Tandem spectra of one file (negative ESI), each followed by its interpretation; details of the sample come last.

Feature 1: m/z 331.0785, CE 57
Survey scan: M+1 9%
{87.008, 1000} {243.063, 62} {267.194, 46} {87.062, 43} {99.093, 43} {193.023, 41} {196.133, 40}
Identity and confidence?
Tentative formulas, best first: C12H15N2O9- (73% of fragment height). If right, neutral C12H16N2O9, [M-H]-. If C12H15N2O9-: fragment formulas: 243.063 C9H11N2O6-, 193.023 C8H5N2O4-, 99.093 C5H11N2-, 87.008 C3H3O3-. RT = 100 s

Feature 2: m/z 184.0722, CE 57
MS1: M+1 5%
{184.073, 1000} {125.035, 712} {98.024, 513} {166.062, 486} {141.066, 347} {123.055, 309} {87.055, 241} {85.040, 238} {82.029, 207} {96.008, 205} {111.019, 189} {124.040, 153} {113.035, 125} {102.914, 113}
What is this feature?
Precursor loses H2O to 166.062, HNCO to 141.066. Assigned ions: 166.062 C7H8N3O2-, 125.035 C5H5N2O2-, 98.024 C4H4NO2-. Tentatively 2-(5-methyl-3,6-dioxopiperazin-2-yl)acetamide, CC1NC(=O)C(CC(N)=O)NC1=O or a related isomer (C7H11N3O3, [M-H]-). Class: Carboxylic acids and derivatives. (p = 0.68). RT = 100 s.
Chance of each structure for C7H11N3O3 [M-H]-: 2-(5-methyl-3,6-dioxopiperazin-2-yl)acetamide, CC1NC(=O)C(CC(N)=O)NC1=O: 0.68; something else: 0.32

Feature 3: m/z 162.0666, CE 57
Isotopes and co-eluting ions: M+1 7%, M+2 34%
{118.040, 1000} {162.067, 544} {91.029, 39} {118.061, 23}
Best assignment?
Tentative composition C8H8N3O-. (p = 0.72). RT = 100 s

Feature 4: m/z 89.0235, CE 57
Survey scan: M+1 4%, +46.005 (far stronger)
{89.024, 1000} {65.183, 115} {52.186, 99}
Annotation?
Ion formula C3H5O3-; adduct and structure open. This scan alone may not settle the call. RT = 101 s

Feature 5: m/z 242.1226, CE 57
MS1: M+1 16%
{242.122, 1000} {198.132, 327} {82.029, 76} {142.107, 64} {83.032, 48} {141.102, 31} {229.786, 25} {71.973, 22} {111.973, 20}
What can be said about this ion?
Precursor loses CO2 to 198.132. Tentative composition C11H17N2O4-. The selected precursor is its M+1 isotope peak. RT = 102 s

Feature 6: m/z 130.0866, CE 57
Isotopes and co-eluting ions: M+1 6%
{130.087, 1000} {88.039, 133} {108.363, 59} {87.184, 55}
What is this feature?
Precursor loses C3H6 to 88.039. Ion formula C6H12NO2-; adduct and structure open. Class: Carboxylic acids and derivatives. This scan alone may not settle the call. (p = 0.98). RT = 103 s

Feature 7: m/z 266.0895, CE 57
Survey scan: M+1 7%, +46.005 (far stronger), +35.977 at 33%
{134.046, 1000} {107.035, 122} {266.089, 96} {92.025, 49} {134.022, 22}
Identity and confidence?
Precursor loses C5H8O4 to 134.046. Fragments: 134.046 C5H4N5-, 92.025 C4H2N3-. [M-H]- of C10H13N5O4, probably Adenosine, Nc1ncnc2c1ncn2C1OC(CO)C(O)C1O. (p = 0.78). RT = 103 s.
Chance of each structure for C10H13N5O4 [M-H]-: Adenosine, Nc1ncnc2c1ncn2C1OC(CO)C(O)C1O: 0.78; something else: 0.22

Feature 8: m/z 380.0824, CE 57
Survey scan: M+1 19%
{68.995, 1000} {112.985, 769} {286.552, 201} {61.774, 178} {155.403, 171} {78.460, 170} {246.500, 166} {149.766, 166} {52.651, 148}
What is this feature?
[M+CF3COO]- of C10H13N5O4, probably Adenosine, Nc1ncnc2c1ncn2C1OC(CO)C(O)C1O. This ion alone may not settle the call. (p = 0.73). RT = 103 s

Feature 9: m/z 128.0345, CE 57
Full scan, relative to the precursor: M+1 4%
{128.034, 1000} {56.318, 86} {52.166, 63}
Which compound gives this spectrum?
Ion formula C5H6NO3-; adduct and structure open. This scan alone may not settle the call. RT = 103 s

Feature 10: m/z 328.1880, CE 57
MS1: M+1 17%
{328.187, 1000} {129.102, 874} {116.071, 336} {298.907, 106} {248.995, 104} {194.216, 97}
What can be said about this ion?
Ion formula C15H26N3O5-; adduct and structure open. This scan alone may not settle the call. (p = 0.92). RT = 107 s

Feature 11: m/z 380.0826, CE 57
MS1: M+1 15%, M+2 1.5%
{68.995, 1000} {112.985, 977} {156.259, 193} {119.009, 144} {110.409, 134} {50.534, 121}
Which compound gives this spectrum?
[M+CF3COO]- of C10H13N5O4, probably Adenosine, Nc1ncnc2c1ncn2C1OC(CO)C(O)C1O. This ion alone may not settle the call. (p = 0.73). RT = 108 s

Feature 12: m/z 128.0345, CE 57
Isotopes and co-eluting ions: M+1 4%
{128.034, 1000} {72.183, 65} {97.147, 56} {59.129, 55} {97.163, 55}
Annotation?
Tentative composition C5H6NO3-. This scan alone may not settle the call. RT = 108 s

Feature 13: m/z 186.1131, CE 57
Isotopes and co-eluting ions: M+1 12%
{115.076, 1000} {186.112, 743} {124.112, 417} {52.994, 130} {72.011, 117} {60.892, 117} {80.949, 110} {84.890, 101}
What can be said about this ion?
Main product ions: 124.112 C8H14N-, 115.076 C6H11O2-. Ion C9H16NO3-, likely [M-H]- of C9H17NO3; structure open. (p = 0.74). RT = 108 s

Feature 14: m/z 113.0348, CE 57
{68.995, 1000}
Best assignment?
Ion formula C4H5N2O2-; adduct and structure open. Possibly formed in the source. Much of the strong signal is not assigned to this ion. The spectrum may be mixed. RT = 109 s

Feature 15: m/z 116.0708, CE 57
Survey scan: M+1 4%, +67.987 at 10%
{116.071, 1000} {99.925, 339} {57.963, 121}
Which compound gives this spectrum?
Tentative composition C5H10NO2-. This scan alone may not settle the call. RT = 109 s

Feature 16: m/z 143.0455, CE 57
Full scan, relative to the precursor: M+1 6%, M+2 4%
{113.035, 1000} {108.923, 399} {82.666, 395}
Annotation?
Precursor loses CH2O to 113.035. Ion C5H7N2O3-, likely [M-H]- of C5H8N2O3; structure open. This scan alone may not settle the call. (p = 0.81). RT = 109 s.
Chance of each structure for C5H8N2O3 [M-H]-: 3-(hydroxymethyl)piperazine-2,5-dione, O=C1CNC(=O)C(CO)N1: 0.30; 5-(hydroxymethyl)-1-methylimidazolidine-2,4-dione, CN1C(=O)NC(=O)C1CO: 0.04; something else: 0.66

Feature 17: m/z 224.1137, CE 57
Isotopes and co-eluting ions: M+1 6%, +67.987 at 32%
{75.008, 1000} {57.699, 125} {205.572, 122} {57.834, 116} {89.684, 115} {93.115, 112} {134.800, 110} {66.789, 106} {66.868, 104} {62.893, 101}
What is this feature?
Tentative composition C8H18NO6-. Much of the strong signal is not assigned to this ion. RT = 110 s

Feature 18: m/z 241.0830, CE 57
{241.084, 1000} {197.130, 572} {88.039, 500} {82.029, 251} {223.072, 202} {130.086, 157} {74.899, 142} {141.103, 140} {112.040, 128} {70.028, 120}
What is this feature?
Precursor loses H2O to 223.072. The spectrum may be mixed. RT = 110 s

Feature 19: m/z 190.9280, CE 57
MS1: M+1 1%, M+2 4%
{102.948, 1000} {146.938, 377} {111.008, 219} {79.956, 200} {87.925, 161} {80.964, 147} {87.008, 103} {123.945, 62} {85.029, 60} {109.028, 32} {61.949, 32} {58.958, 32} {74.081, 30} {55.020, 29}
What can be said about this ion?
Likely inorganic or metal-containing ion. (p = 0.80). RT = 111 s

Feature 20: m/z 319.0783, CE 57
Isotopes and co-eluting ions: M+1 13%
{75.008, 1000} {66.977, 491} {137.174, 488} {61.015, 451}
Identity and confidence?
Tentative composition C11H15N2O9-. This scan alone may not settle the call. (p = 0.87). RT = 111 s

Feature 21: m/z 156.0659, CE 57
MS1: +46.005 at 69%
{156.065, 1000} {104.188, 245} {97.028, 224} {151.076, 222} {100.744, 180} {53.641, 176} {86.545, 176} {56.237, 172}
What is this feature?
Tentative composition C7H10NO3-. This scan alone may not settle the call. RT = 112 s

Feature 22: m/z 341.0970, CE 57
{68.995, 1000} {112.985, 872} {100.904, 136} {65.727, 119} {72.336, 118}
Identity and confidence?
Tentatively Pyroglutamylvaline, CC(C)C(NC(=O)C1CCC(=O)N1)C(=O)O or a related isomer (C10H16N2O4, [M+CF3COO]-). Class: Carboxylic acids and derivatives. This ion alone may not settle the call. (p = 0.57). RT = 112 s

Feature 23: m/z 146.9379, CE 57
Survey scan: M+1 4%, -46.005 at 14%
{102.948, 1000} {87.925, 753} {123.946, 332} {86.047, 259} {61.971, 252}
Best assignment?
Likely inorganic or metal-containing ion. (p = 0.65). RT = 112 s

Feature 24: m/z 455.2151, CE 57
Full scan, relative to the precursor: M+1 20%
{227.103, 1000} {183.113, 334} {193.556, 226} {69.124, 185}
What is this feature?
Tentative composition C20H31N4O8-. (p = 0.81). RT = 112 s

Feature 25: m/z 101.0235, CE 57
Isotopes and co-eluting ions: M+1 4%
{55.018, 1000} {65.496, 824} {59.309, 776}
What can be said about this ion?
Precursor loses CH2O2 to 55.018. Tentative composition C4H5O3-. This scan alone may not settle the call. RT = 112 s

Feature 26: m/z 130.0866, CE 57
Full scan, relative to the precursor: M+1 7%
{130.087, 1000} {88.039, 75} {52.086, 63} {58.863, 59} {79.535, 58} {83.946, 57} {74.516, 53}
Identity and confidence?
Precursor loses C3H6 to 88.039. Tentative composition C6H12NO2-. This scan alone may not settle the call. RT = 112 s

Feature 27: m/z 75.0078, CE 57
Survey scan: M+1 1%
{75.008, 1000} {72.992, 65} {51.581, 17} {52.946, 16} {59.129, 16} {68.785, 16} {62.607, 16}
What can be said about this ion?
Tentative composition C2H3O3-. RT = 113 s

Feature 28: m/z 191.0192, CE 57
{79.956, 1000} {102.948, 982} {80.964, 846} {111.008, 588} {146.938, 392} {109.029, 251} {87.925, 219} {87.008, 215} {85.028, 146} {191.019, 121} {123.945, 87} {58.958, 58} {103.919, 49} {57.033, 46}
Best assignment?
Fragment formulas: 111.008 C5H3O3-, 87.008 C3H3O3-, 85.028 C4H5O2-, 57.033 C3H5O-. Ion formula C6H7O7-; adduct and structure open. Much of the strong signal is not assigned to this ion. The spectrum may be mixed. RT = 113 s

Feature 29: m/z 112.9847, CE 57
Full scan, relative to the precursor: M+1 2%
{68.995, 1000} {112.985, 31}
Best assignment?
Precursor loses CO2 to 68.995. [M-H]- of C2HF3O2, probably Trifluoroacetic acid, O=C(O)C(F)(F)F. Class: Carboxylic acids and derivatives. This scan alone may not settle the call. (p = 0.77). RT = 113 s.
Chance of each structure for C2HF3O2 [M-H]-: Trifluoroacetic acid, O=C(O)C(F)(F)F: 0.77; something else: 0.23

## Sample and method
Acquired on: Thermo Q Exactive HF hybrid Orbitrap
Preparation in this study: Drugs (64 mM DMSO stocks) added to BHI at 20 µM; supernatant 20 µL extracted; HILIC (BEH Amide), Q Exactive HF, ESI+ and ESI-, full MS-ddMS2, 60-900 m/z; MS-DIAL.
Medium: Brain Heart Infusion
Material: bacterial growth medium
Dose: 20 µM
Treatment: Dofetilide
Run type: medium control
Dataset: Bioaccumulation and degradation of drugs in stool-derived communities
